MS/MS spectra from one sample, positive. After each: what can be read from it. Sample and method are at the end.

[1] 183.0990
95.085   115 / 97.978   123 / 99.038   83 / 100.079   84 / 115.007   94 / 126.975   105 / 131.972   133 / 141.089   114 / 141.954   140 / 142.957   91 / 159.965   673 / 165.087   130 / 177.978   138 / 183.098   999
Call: Tentative composition C6H11N6O+. A better scan would help confirm this. Much of the strong signal is not assigned to this ion. tR 1.4 min.

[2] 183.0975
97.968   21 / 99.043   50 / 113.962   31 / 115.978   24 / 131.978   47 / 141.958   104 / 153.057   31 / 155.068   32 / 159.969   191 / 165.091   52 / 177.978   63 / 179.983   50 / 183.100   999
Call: Tentative composition C6H11N6O+. A better scan would help confirm this. tR 1.5 min.

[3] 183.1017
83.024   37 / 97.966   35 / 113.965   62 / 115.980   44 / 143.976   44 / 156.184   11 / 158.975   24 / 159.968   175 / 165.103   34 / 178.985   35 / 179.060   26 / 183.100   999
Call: Tentative composition C10H15O3+. A better scan would help confirm this. tR 1.4 min.

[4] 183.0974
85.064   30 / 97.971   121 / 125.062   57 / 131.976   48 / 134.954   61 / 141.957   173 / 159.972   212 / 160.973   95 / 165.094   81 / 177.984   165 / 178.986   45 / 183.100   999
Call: Likely inorganic or metal-containing ion. Confidence 0.80. tR 1.6 min.

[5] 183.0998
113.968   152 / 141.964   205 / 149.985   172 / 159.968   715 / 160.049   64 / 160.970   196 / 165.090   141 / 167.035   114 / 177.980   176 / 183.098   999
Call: Likely inorganic or metal-containing ion. Confidence 0.80. tR 1.2 min.

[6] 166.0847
120.081   999 C8H10N+ (loss of CH2O2) / 123.083   76 / 125.069   76 / 138.058   91 / 143.995   109 / 162.008   77 / 166.085   616 precursor
Call: Tentative composition C9H12NO2+. A better scan would help confirm this. Confidence 0.65. tR 0.9 min.

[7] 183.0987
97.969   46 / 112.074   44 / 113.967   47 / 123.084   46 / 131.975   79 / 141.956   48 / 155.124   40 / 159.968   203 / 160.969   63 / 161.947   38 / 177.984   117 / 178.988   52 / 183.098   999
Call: Tentative composition C6H11N6O+. A better scan would help confirm this. tR 1.4 min.

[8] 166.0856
102.969   225 / 103.054   158 C8H7+ (loss of CH5NO2) / 107.047   113 / 120.081   734 C8H10N+ phenylalanine immonium / 125.988   140 / 149.062   237 / 162.011   125 / 166.087   999 precursor
Call: Likely Phenylalanine, NC(Cc1ccccc1)C(=O)O (C9H11NO2, [M+H]+). A better scan would help confirm this. Confidence 0.81. tR 0.8 min.
Ranked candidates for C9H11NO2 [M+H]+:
0.81 Phenylalanine, NC(Cc1ccccc1)C(=O)O
0.19 none of these

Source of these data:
Organism or sample type: Homo sapiens
Mass spectrometer: maXis
Study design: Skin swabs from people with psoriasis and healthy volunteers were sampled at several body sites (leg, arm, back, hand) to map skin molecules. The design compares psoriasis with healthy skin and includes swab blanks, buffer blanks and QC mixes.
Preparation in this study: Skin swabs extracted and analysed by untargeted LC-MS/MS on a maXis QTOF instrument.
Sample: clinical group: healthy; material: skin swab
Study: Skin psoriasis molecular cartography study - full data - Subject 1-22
